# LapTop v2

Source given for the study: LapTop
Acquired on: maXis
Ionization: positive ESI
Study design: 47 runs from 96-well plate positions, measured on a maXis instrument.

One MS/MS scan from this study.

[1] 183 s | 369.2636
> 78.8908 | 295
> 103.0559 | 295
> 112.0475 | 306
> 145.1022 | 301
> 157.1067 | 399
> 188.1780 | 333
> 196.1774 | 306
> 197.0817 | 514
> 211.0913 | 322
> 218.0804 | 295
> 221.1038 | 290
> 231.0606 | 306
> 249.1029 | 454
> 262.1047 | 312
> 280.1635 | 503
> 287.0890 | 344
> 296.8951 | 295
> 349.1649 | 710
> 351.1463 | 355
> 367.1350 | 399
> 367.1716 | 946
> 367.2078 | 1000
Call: Tentative composition C21H37O5+. Some main peaks are unassigned, so the spectrum may be mixed.
